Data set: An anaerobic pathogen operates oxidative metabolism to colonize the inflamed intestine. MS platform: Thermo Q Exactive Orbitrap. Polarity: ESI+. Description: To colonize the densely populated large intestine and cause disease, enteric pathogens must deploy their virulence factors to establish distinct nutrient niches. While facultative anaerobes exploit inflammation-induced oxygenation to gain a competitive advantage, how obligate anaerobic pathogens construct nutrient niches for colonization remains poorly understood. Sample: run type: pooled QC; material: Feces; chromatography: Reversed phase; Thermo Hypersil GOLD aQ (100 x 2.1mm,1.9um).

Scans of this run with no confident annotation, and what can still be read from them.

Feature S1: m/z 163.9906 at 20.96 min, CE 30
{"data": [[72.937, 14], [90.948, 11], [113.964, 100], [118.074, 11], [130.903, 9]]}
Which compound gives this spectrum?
Likely inorganic or metal-containing ion. Estimated probability 0.80.

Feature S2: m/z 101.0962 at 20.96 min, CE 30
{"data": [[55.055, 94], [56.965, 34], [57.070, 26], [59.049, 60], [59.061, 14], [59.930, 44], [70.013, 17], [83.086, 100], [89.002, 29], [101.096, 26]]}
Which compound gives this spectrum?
Ion C6H13O+, likely [M+H]+ of C6H12O; structure open. Estimated probability 0.90. The spectrum may be mixed.
Peaks:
- 101.096: C6H13O+ (precursor)
- 83.086: C6H11+ (loss of H2O)
- 59.049: C3H7O+ (loss of C3H6)
- 57.070: C4H9+ (loss of C2H4O)
- 55.055: C4H7+ (loss of C2H6O)
Structure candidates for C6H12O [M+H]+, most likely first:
- Methyl isobutyl ketone, CC(=O)CC(C)C: 0.34
- 3-Hexen-1-ol, CCC=CCCO: 0.03
- Ethyl isopropyl ketone, CCC(=O)C(C)C: 0.03
- something else: 0.60

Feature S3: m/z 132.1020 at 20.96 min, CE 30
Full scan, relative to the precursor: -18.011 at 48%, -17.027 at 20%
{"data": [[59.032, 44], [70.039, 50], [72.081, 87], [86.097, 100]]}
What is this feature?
Ion C6H14NO2+, likely [M+H]+ of C6H13NO2; structure open. Class: Carboxylic acids and derivatives. Estimated probability 0.78.
Peaks:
- 86.097: C5H12N+ (loss of CH2O2)
- 72.081: C4H10N+ (loss of C2H4O2)
Structure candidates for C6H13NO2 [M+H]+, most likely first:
- Isoleucine, CCC(C)C(N)C(=O)O: 0.19
- Norleucine, CCCCC(N)C(=O)O: 0.05
- 3-Aminocaproic acid, CCCC(N)CC(=O)O: 0.04
- something else: 0.72

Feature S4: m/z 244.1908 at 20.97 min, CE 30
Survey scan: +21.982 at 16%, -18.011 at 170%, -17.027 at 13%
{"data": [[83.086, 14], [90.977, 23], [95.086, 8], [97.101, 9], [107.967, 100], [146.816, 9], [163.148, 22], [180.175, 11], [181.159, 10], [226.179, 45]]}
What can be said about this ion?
Ion C13H26NO3+, likely [M+H]+ of C13H25NO3; structure open. Much of the strong signal is not assigned to this ion.

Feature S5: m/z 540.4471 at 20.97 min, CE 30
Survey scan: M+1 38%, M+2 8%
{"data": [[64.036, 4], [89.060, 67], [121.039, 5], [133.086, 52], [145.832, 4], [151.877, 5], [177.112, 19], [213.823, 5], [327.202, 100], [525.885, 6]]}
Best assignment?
[M+NH4]+ of C28H58O8; a weak lead is CCCCCCCCCCCCCCOCCOCCOCCOCCOCCOCCOCCO or something close to it. Class: Organooxygen compounds. Estimated probability 0.60.
Peaks:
- 327.202: C14H31O8+
Structure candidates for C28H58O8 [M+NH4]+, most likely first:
- CCCCCCCCCCCCCCOCCOCCOCCOCCOCCOCCOCCO: 0.60
- something else: 0.40

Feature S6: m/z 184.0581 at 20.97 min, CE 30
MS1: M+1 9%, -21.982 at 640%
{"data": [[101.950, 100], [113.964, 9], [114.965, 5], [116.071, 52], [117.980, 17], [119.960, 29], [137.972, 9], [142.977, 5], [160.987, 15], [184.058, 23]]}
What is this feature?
Likely inorganic or metal-containing ion. Estimated probability 0.80.

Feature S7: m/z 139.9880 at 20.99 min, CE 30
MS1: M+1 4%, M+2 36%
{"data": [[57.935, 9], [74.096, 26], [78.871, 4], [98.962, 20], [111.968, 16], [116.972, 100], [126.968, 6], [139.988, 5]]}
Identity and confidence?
Likely inorganic or metal-containing ion. This scan alone may not settle the call. Estimated probability 0.78.

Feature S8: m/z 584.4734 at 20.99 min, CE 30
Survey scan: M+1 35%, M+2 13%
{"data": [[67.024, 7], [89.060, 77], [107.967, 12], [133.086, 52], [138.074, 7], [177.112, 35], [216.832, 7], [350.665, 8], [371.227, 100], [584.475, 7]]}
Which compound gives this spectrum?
[M+NH4]+ of C30H62O9; a weak lead is CCCCCCCCCCCCCCOCCOCCOCCOCCOCCOCCOCCOCCO or something close to it. Class: Organooxygen compounds. Estimated probability 0.57.
Peaks:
- 584.475: C30H66NO9+ (precursor)
- 371.227: C16H35O9+
- 177.112: C8H17O4+
- 133.086: C6H13O3+
- 89.060: C4H9O2+
Structure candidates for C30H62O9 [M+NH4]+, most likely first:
- CCCCCCCCCCCCCCOCCOCCOCCOCCOCCOCCOCCOCCO: 0.57
- something else: 0.43

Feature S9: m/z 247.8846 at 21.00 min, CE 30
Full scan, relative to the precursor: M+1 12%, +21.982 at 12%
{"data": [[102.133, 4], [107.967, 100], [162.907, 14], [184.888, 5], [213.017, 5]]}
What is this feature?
Likely inorganic or metal-containing ion. This scan alone may not settle the call. Estimated probability 0.78.

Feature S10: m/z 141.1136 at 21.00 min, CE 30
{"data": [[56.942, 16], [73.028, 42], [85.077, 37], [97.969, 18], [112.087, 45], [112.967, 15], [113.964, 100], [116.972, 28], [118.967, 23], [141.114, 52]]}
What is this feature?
The ion is C6H13N4+. Much of the strong signal is not assigned to this ion. The spectrum may be mixed.

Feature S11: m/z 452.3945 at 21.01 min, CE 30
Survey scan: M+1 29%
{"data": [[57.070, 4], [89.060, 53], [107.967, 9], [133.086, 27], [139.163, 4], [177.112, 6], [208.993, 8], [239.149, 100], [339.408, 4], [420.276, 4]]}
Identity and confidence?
[M+NH4]+ of C24H50O6; probably CCCCCCCCCCCCCCOCCOCCOCCOCCOCCO or a near isomer. Class: Organooxygen compounds. Estimated probability 0.73.
Peaks:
- 239.149: C10H23O6+
- 57.070: C4H9+
Structure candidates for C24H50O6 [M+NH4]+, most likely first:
- CCCCCCCCCCCCCCOCCOCCOCCOCCOCCO: 0.73
- something else: 0.27

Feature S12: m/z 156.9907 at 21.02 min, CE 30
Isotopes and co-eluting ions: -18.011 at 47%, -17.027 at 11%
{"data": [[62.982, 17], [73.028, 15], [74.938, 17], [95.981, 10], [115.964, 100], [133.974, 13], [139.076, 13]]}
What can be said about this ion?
Likely inorganic or metal-containing ion. Estimated probability 0.80.

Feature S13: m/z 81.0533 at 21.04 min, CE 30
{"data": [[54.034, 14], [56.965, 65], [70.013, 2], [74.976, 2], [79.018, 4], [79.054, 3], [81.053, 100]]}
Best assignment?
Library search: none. No confident formula. The spectrum may be mixed.

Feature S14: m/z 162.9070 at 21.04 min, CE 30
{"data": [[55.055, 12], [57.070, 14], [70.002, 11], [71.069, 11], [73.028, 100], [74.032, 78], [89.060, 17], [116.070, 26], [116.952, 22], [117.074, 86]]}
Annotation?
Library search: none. No confident formula. The spectrum may be mixed.

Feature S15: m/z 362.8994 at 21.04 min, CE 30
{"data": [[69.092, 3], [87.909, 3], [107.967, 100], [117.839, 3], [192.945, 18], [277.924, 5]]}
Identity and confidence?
Reads as salt cluster ion (N4O12Na5+). Estimated probability 0.97.

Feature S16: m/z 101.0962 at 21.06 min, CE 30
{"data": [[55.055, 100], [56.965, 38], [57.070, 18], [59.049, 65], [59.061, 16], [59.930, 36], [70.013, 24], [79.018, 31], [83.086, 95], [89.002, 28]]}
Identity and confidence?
Ion C6H13O+, likely [M+H]+ of C6H12O; structure open. Estimated probability 0.90. The spectrum may be mixed.
Peaks:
- 83.086: C6H11+ (loss of H2O)
- 59.049: C3H7O+ (loss of C3H6)
- 57.070: C4H9+ (loss of C2H4O)
- 55.055: C4H7+ (loss of C2H6O)
Structure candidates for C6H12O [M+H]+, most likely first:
- Methyl isobutyl ketone, CC(=O)CC(C)C: 0.34
- 3-Hexen-1-ol, CCC=CCCO: 0.03
- Ethyl isopropyl ketone, CCC(=O)C(C)C: 0.03
- something else: 0.60

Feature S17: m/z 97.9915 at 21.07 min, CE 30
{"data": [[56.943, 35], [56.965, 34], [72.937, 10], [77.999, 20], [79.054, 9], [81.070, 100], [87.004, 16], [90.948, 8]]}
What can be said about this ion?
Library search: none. No confident formula. The spectrum may be mixed.

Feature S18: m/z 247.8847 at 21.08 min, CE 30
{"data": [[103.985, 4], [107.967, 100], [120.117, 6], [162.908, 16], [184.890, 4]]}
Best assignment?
Likely inorganic or metal-containing ion. This scan alone may not settle the call. Estimated probability 0.78.

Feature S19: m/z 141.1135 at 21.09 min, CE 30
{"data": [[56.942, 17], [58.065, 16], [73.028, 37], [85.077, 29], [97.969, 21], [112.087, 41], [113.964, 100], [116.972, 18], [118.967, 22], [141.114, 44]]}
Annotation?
The ion is C6H13N4+. Much of the strong signal is not assigned to this ion. The spectrum may be mixed.

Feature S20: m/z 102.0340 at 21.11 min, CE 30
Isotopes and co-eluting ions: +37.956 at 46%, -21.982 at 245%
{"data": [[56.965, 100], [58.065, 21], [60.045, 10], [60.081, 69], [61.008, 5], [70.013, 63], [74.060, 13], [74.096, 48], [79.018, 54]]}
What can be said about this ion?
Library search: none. No confident formula.

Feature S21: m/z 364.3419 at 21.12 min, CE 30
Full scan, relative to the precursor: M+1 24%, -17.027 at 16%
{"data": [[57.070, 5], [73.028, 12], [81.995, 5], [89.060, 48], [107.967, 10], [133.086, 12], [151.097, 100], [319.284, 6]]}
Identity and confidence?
[M+NH4]+ of C20H42O4; a weak lead is 2-[2-(2-tetradecoxyethoxy)ethoxy]ethanol, CCCCCCCCCCCCCCOCCOCCOCCO or something close to it. Class: Organooxygen compounds. Estimated probability 0.50.
Peaks:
- 319.284: C18H39O4+ (loss of C2H7N)
- 151.097: C6H15O4+
- 73.028: C3H5O2+
- 57.070: C4H9+
Structure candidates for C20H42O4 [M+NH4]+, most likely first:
- 2-[2-(2-tetradecoxyethoxy)ethoxy]ethanol, CCCCCCCCCCCCCCOCCOCCOCCO: 0.50
- 2-[2-(2-tetradecan-2-yloxyethoxy)ethoxy]ethanol, CCCCCCCCCCCCC(C)OCCOCCOCCO: 0.05
- something else: 0.45

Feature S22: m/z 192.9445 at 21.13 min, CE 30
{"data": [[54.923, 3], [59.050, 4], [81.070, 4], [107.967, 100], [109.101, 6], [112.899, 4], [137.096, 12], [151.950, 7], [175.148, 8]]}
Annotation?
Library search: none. No confident formula.

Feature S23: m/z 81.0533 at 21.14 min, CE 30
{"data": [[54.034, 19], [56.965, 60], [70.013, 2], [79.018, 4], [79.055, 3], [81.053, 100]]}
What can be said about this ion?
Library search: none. No confident formula. The spectrum may be mixed.

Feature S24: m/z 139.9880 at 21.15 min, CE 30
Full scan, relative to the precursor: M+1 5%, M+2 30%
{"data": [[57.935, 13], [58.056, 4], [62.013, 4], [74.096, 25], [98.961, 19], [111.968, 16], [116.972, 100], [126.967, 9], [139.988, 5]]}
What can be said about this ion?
Reads as nickel adduct ion (NiC4H6N2+). Estimated probability 0.60.

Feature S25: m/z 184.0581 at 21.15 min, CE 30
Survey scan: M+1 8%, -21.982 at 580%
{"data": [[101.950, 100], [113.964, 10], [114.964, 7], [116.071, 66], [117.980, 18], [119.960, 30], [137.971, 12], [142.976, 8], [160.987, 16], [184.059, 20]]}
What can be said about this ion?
Likely inorganic or metal-containing ion. Estimated probability 0.80.

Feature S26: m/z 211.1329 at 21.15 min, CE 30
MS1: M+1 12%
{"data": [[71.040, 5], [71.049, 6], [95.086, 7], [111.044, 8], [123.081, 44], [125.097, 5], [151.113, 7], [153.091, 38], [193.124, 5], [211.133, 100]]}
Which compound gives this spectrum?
Ion C12H19O3+, likely [M+H]+ of C12H18O3; structure open. Estimated probability 0.80.
Peaks:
- 211.133: C12H19O3+ (precursor)
- 153.091: C9H13O2+ (loss of C3H6O)
- 151.113: C10H15O+ (loss of C2H4O2)
- 125.097: C8H13O+ (loss of C4H6O2)
- 123.081: C8H11O+ (loss of C4H8O2)
- 111.044: C6H7O2+
- 95.086: C7H11+
- 71.049: C4H7O+

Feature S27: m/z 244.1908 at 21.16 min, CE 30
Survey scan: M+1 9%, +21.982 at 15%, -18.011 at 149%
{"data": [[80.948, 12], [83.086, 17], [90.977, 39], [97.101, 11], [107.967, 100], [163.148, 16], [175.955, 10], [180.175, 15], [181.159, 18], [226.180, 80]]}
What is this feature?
Ion C13H26NO3+, likely [M+H]+ of C13H25NO3; structure open. Much of the strong signal is not assigned to this ion.

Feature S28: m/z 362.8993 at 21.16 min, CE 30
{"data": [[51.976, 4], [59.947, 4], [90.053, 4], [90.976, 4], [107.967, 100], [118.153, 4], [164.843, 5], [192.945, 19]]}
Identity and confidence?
Reads as salt cluster ion (N4O12Na5+). Estimated probability 0.96.

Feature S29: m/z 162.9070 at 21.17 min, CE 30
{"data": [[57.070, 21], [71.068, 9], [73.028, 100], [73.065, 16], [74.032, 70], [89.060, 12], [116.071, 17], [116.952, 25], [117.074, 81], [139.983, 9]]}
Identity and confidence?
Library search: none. No confident formula. The spectrum may be mixed.

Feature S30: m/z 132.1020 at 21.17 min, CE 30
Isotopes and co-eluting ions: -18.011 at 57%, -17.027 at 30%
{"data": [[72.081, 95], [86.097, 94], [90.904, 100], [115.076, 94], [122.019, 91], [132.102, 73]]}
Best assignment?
Ion C6H14NO2+, likely [M+H]+ of C6H13NO2; structure open. Estimated probability 0.73.
Peaks:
- 132.102: C6H14NO2+ (precursor)
- 115.076: C6H11O2+ (loss of NH3)
- 86.097: C5H12N+ (loss of CH2O2)
- 72.081: C4H10N+ (loss of C2H4O2)
Structure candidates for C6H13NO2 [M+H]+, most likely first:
- 3-Aminocaproic acid, CCCC(N)CC(=O)O: 0.07
- 1-hydroxy-3-(methylamino)pentan-2-one, CCC(NC)C(=O)CO: 0.07
- 5-amino-3-hydroxy-4-methylpentan-2-one, CC(=O)C(O)C(C)CN: 0.05
- Norleucine, CCCCC(N)C(=O)O: 0.04
- something else: 0.77
